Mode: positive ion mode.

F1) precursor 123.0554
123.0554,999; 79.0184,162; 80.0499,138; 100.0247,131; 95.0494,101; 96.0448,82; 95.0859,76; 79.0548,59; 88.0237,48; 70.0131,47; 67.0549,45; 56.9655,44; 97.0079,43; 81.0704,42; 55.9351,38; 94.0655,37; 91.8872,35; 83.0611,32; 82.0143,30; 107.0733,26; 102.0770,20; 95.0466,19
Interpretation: [M+H]+ of C6H6N2O, probably Nicotinamide, NC(=O)c1cccnc1. RT = 47 s

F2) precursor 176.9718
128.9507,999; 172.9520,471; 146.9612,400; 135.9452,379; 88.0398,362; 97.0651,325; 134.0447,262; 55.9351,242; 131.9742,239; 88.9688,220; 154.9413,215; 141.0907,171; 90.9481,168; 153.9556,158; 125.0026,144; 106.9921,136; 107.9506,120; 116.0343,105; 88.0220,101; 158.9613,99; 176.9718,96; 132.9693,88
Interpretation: Likely inorganic or metal-containing ion. Confidence 0.80. RT = 49 s

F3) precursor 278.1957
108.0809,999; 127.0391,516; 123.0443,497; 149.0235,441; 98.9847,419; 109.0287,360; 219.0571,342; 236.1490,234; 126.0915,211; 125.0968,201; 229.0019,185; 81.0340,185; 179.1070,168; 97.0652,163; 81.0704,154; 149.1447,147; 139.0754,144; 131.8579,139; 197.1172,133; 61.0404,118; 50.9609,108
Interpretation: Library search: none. No confident formula. Neutral losses: C3H6 to 236.1490. By mass alone: 108.0809 C7H10N+, 81.0704 C6H9+. RT = 49 s

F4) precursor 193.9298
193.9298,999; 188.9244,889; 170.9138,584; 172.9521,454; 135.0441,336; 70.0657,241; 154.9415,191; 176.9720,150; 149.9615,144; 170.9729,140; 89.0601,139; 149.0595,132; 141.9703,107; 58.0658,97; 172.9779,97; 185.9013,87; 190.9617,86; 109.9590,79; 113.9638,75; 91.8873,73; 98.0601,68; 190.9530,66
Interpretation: Likely inorganic or metal-containing ion. Confidence 0.80. RT = 50 s

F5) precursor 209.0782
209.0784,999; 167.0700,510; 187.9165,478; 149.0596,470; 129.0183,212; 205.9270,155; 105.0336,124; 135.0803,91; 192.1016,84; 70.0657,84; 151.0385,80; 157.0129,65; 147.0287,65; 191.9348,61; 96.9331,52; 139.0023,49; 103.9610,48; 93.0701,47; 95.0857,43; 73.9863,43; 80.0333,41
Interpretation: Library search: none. No confident formula. By mass alone: 147.0287 C5H7O5+, 129.0183 C5H5O4+, 95.0857 C7H11+, 93.0701 C7H9+. RT = 51 s

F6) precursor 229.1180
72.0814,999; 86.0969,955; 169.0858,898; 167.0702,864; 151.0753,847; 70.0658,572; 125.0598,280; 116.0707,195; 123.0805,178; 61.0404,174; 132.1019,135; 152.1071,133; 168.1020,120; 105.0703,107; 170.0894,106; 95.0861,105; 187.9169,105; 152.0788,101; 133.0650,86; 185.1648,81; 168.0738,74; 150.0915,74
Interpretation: C10H17N2O4+; most likely C10H16N2O4 as [M+H]+. No structure assigned. Confidence 0.81. RT = 51 s.
Fragment ions: m/z 70.0658 C4H8N+; m/z 72.0814 C4H10N+; m/z 86.0969 C5H12N+; m/z 95.0861 C7H11+; m/z 105.0703 C8H9+; m/z 116.0707 C5H10NO2+; m/z 123.0805 C8H11O+; m/z 125.0598 C7H9O2+; m/z 132.1019 C6H14NO2+ (loss of C4H3NO2); m/z 133.0650 C9H9O+ (loss of CH8N2O3); m/z 150.0915 C9H12NO+ (loss of CH5NO3); m/z 151.0753 C9H11O2+ (loss of CH6N2O2); m/z 152.1071 C9H14NO+ (loss of CH3NO3); m/z 167.0702 C9H11O3+ (loss of CH6N2O); m/z 168.1020 C9H14NO2+ (loss of CH3NO2); m/z 169.0858 C9H13O3+ (loss of CH4N2O)

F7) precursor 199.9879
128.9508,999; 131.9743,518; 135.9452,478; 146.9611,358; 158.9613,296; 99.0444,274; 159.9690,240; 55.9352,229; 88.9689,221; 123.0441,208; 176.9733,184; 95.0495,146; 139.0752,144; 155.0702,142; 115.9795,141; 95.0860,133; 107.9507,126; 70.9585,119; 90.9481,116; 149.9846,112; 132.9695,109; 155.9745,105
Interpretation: Likely inorganic or metal-containing ion. Confidence 0.80. RT = 52 s

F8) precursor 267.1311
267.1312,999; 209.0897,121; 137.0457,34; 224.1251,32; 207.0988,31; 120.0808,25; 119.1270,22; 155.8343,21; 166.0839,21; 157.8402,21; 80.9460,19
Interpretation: Tentative composition C11H20N2NaO4+. Confidence 0.52. RT = 52 s.
Fragment ions: m/z 120.0808 C8H10N+; m/z 166.0839 C7H13NNaO2+; m/z 207.0988 C10H16NaO3+ (loss of CH4N2O); m/z 209.0897 C8H14N2NaO3+ (loss of C3H6O); m/z 224.1251 C10H19NNaO3+ (loss of HNCO); m/z 267.1312 precursor
Possible structures for C11H20N2O4 [M+Na]+ (probability): 20% CN(C)C(=O)C1OC(C)(C)OC1C(=O)N(C)C; 80% other

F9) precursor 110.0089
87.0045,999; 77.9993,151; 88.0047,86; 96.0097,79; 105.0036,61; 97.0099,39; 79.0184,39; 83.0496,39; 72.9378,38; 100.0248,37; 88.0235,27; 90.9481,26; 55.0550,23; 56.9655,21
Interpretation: Probably not a sample metabolite as such: magnesium adduct ion, MgC3H4NO2+. Confidence 0.94. RT = 53 s

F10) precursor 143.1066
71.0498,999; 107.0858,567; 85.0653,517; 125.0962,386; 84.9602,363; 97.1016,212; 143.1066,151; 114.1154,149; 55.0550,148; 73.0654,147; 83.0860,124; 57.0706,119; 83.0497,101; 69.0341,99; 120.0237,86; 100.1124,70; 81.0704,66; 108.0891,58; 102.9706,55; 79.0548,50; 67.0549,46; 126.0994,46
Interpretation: C8H15O2+; most likely C8H14O2 as [M+H]+. No structure assigned. Confidence 0.88. RT = 53 s.
Fragment ions: m/z 55.0550 C4H7+ (loss of C4H8O2); m/z 57.0706 C4H9+ (loss of C4H6O2); m/z 67.0549 C5H7+ (loss of C3H8O2); m/z 69.0341 C4H5O+ (loss of C4H10O); m/z 71.0498 C4H7O+ (loss of C4H8O); m/z 73.0654 C4H9O+ (loss of C4H6O); m/z 79.0548 C6H7+ (loss of C2H8O2); m/z 81.0704 C6H9+ (loss of C2H6O2); m/z 83.0497 C5H7O+ (loss of C3H8O); m/z 83.0860 C6H11+ (loss of C2H4O2); m/z 85.0653 C5H9O+ (loss of C3H6O); m/z 97.1016 C7H13+ (loss of CH2O2); m/z 107.0858 C8H11+ (loss of 2 H2O); m/z 125.0962 C8H13O+ (loss of H2O); m/z 143.1066 precursor

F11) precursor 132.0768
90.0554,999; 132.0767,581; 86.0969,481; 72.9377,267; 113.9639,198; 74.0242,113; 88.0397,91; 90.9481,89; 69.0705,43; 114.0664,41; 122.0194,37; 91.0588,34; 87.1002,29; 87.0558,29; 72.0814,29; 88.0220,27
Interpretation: [M+H]+ of C4H9N3O2; best candidate, uncertain: Creatine, CN(CC(=O)O)C(=N)N. Confidence 0.67. RT = 54 s.
Fragment ions: m/z 74.0242 C2H4NO2+ (loss of C2H6N2); m/z 88.0397 C3H6NO2+ (loss of CH4N2); m/z 90.0554 C3H8NO2+ (loss of CH2N2); m/z 114.0664 C4H8N3O+ (loss of H2O); m/z 132.0767 precursor
Possible structures for C4H9N3O2 [M+H]+ (probability): 67% Creatine, CN(CC(=O)O)C(=N)N; 5% 2-carbamimidamidopropanoic acid, CC(NC(=N)N)C(=O)O; 28% other

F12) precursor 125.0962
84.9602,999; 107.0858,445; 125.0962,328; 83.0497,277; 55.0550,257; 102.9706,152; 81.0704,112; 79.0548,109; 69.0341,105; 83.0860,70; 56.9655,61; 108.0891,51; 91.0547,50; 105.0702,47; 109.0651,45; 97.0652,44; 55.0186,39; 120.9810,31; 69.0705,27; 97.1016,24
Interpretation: C8H13O+; most likely C8H12O as [M+H]+. No structure assigned. Likely class: Organooxygen compounds. Confidence 0.77. RT = 54 s.
Fragment ions: m/z 55.0550 C4H7+ (loss of C4H6O); m/z 69.0341 C4H5O+ (loss of C4H8); m/z 79.0548 C6H7+ (loss of C2H6O); m/z 81.0704 C6H9+ (loss of C2H4O); m/z 83.0497 C5H7O+ (loss of C3H6); m/z 83.0860 C6H11+ (loss of C2H2O); m/z 91.0547 C7H7+ (loss of CH6O); m/z 97.0652 C6H9O+ (loss of C2H4); m/z 107.0858 C8H11+ (loss of H2O); m/z 109.0651 C7H9O+ (loss of CH4); m/z 125.0962 precursor

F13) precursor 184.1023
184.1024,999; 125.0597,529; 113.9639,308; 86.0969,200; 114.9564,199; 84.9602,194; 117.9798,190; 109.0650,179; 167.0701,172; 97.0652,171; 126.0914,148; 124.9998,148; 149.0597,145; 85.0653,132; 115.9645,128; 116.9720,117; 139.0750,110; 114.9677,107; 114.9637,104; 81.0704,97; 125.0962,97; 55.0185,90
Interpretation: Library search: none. No confident formula. RT = 55 s

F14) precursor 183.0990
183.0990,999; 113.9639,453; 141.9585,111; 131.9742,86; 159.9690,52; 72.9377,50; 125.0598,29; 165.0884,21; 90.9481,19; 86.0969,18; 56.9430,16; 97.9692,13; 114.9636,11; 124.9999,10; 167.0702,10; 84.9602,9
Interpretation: Likely inorganic or metal-containing ion. Confidence 0.80. RT = 56 s

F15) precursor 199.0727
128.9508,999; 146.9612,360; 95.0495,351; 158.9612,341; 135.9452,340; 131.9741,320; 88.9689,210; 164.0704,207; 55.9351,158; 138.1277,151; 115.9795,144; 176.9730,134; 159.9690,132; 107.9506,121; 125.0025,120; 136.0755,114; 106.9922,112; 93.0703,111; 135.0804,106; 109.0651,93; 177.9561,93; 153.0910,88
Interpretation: Probably not a sample metabolite as such: calcium adduct ion, CaC5H16N2O2Na+. Confidence 0.73. RT = 56 s

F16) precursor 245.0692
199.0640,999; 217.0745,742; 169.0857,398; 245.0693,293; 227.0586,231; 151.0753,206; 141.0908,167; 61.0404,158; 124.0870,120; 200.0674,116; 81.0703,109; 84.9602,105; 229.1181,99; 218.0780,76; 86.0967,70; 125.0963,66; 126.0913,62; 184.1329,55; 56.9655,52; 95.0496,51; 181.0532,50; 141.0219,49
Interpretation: Likely metal adduct ion. A better scan would help confirm this. Confidence 0.83. RT = 57 s

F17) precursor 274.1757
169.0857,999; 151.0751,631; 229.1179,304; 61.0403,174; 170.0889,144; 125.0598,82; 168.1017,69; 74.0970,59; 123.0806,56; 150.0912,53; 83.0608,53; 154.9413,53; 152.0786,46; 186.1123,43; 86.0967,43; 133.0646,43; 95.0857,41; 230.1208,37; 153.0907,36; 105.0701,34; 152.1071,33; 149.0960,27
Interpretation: C12H24N3O4+; most likely C12H23N3O4 as [M+H]+. No structure assigned. Likely class: Carboxylic acids and derivatives. A better scan would help confirm this. Confidence 0.85. RT = 57 s.
Fragment ions: m/z 74.0970 C4H12N+; m/z 83.0608 C4H7N2+; m/z 86.0967 C5H12N+; m/z 95.0857 C7H11+; m/z 123.0806 C8H11O+; m/z 125.0598 C7H9O2+; m/z 133.0646 C9H9O+; m/z 150.0912 C9H12NO+; m/z 151.0751 C9H11O2+; m/z 168.1017 C9H14NO2+; m/z 169.0857 C9H13O3+; m/z 186.1123 C9H16NO3+ (loss of C3H8N2O); m/z 229.1179 C10H17N2O4+ (loss of C2H7N)
Possible structures for C12H23N3O4 [M+H]+ (probability): 10% COC(=O)C(CCC(N)=O)NC(=O)C(N)CC(C)C (in silico); 4% CCC(C)C(N)C(=O)NC(CCC(N)=O)C(=O)OC (in silico); 86% other

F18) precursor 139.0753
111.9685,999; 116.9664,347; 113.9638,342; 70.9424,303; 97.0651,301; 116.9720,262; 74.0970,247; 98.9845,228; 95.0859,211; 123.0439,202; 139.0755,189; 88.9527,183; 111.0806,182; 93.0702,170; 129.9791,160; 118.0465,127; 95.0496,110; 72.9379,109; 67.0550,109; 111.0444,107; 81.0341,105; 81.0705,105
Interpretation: Ion formula C8H11O2+; adduct and structure open. Possibly formed in the source. Much of the strong signal is not assigned to this ion. RT = 58 s

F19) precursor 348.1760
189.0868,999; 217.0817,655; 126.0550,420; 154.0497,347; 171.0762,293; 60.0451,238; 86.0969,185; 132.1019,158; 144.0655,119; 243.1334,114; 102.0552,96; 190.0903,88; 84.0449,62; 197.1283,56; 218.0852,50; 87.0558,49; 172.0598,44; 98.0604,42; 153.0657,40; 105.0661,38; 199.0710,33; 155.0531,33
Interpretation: Tentatively Ser-Glu-Ile, CCC(C)C(NC(=O)C(CCC(=O)O)NC(=O)C(N)CO)C(=O)O or a related isomer (C14H25N3O7, [M+H]+). Likely class: Carboxylic acids and derivatives. Confidence 0.52. RT = 58 s.
Fragment ions: m/z 60.0451 C2H6NO+; m/z 84.0449 C4H6NO+; m/z 86.0969 C5H12N+; m/z 87.0558 C3H7N2O+; m/z 98.0604 C5H8NO+; m/z 102.0552 C4H8NO2+; m/z 126.0550 C6H8NO2+; m/z 132.1019 C6H14NO2+; m/z 144.0655 C6H10NO3+; m/z 153.0657 C7H9N2O2+; m/z 154.0497 C7H8NO3+; m/z 171.0762 C7H11N2O3+; m/z 172.0598 C7H10NO4+; m/z 189.0868 C7H13N2O4+; m/z 197.1283 C10H17N2O2+; m/z 217.0817 C8H13N2O5+; m/z 243.1334 C11H19N2O4+
Possible structures for C14H25N3O7 [M+H]+ (probability): 24% Ser-Glu-Leu, CC(C)CC(NC(=O)C(CCC(=O)O)NC(=O)C(N)CO)C(=O)O; 7% Ser-Glu-Ile, CCC(C)C(NC(=O)C(CCC(=O)O)NC(=O)C(N)CO)C(=O)O; 69% other

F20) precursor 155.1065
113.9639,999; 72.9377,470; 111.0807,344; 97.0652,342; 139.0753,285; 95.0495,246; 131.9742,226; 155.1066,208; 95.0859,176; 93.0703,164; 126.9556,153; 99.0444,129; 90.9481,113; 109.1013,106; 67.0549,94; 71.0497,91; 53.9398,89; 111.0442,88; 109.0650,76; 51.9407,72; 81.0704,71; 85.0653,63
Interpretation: C9H15O2+; most likely C9H14O2 as [M+H]+. No structure assigned. RT = 59 s

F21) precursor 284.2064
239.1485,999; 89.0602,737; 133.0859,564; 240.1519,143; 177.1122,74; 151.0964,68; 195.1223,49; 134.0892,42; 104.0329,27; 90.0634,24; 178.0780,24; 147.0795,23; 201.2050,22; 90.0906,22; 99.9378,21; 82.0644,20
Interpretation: [M+NH4]+ of C12H26O6; best candidate, uncertain: 3,6,9,12,15-Pentaoxaheptadecan-1-ol, CCOCCOCCOCCOCCOCCO. Likely class: Organooxygen compounds. Confidence 0.54. RT = 60 s.
Fragment ions: m/z 89.0602 C4H9O2+; m/z 133.0859 C6H13O3+; m/z 151.0964 C6H15O4+; m/z 195.1223 C8H19O5+ (loss of C4H11NO); m/z 239.1485 C10H23O6+ (loss of C2H7N)
Possible structures for C12H26O6 [M+NH4]+ (probability): 54% 3,6,9,12,15-Pentaoxaheptadecan-1-ol, CCOCCOCCOCCOCCOCCO; 46% other

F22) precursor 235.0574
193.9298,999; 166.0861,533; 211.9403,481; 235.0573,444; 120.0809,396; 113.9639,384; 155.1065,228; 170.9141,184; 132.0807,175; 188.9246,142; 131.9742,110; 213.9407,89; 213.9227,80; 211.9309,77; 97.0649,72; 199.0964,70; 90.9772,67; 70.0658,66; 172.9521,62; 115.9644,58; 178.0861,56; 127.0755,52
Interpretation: Likely inorganic or metal-containing ion. A better scan would help confirm this. Confidence 0.78. RT = 60 s

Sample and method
Organism or sample type: Homo sapiens
Instrument: Q Exactive
Study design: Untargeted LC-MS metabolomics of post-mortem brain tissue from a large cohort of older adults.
Material: brain tissue
Dataset: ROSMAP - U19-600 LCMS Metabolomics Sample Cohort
Tags: brain
Accession: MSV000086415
